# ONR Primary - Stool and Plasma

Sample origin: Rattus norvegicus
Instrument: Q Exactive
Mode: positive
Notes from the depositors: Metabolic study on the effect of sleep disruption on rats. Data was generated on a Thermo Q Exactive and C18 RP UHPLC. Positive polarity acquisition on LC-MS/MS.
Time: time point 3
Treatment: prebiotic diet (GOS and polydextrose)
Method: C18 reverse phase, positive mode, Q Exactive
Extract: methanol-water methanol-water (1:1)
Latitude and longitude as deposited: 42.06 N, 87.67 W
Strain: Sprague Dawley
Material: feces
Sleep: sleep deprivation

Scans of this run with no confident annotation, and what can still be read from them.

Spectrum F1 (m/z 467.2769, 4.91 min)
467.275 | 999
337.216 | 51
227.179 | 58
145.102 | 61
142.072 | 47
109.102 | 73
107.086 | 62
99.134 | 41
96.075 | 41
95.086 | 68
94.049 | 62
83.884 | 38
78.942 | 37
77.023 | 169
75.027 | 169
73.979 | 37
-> Composition C27H40NaO5+; not identified further. This ion alone may not settle the call.

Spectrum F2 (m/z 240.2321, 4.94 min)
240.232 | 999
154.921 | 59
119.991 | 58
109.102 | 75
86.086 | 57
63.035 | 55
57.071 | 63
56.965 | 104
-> Best ion formula, uncertain: C15H30NO+. A better scan would help confirm this.

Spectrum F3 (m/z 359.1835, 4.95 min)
359.183 | 999 C19H28NaO5+ precursor
341.247 | 420
341.172 | 110 C19H26NaO4+ (H2O lost)
323.237 | 129
199.148 | 127 C15H19+
185.133 | 112 C14H17+
161.133 | 147 C12H17+
159.117 | 109 C12H15+
147.117 | 145 C11H15+
145.101 | 95 C11H13+
135.117 | 140 C10H15+
133.102 | 109 C10H13+
121.101 | 102 C9H13+
119.086 | 96 C9H11+
109.101 | 109 C8H13+
107.086 | 124 C8H11+
105.071 | 105 C8H9+
95.086 | 169 C7H11+
-> C19H28NaO5+; most likely C19H28O5 as [M+Na]+. No structure assigned.

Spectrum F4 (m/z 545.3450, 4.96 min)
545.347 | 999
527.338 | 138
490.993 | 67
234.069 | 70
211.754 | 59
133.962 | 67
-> Best ion formula, uncertain: C30H50NaO7+.

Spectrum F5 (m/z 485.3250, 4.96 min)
485.327 | 999 C30H45O5+ precursor
251.180 | 125 C19H23+
191.033 | 80 C10H7O4+
159.116 | 99 C12H15+
156.979 | 81
135.116 | 81 C10H15+
119.086 | 87 C9H11+
109.102 | 128 C8H13+
81.071 | 115 C6H9+
52.974 | 55
50.936 | 64
-> Best ion formula, uncertain: C30H45O5+. A better scan would help confirm this.

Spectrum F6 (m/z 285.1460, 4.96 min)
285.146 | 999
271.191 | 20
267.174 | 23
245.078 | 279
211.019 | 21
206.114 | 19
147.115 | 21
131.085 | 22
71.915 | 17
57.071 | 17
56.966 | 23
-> Best ion formula, uncertain: C16H22NaO3+. A better scan would help confirm this.

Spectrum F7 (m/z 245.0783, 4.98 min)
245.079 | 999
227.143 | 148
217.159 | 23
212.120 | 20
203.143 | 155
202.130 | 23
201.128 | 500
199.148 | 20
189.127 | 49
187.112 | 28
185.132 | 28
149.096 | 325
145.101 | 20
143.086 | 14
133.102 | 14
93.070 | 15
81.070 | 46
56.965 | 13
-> Best ion formula, uncertain: C12H14NaO4+. This ion alone may not settle the call.

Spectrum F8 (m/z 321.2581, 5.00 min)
321.258 | 999 C24H33+ precursor
279.211 | 64 C21H27+ (C3H6 lost)
265.195 | 75 C20H25+ (C4H8 lost)
227.180 | 46 C17H23+ (C7H10 lost)
225.165 | 64 C17H21+ (C7H12 lost)
211.149 | 76 C16H19+
185.133 | 48 C14H17+
179.143 | 135
173.133 | 68 C13H17+
159.117 | 108 C12H15+
145.101 | 66 C11H13+
121.065 | 74
107.086 | 62 C8H11+
107.050 | 55
105.070 | 45 C8H9+
95.086 | 80 C7H11+
81.071 | 73 C6H9+
69.071 | 110 C5H9+
-> Best ion formula, uncertain: C24H33+. A better scan would help confirm this.
Structure candidates for C24H36O2 [M+H-2H2O]+, most likely first: CC12CCC(O)CC1=CC(O)C1C2CCC2(C)C(C3=CCCC3)CCC12: 0.26; CC#CC(C)(O)C1CCC2C3CC=C4CC(O)CCC4(C)C3CCC21C: 0.05; CC12CCC(C3=CCCC3)CC1=CC(O)C1C2CCC2(C)C(O)CCC12: 0.05; C=CCC1(O)CC2C3CC=C4CC(O)CCC4(C)C3CCC2(C)C1=CC: 0.03; none of these: 0.61
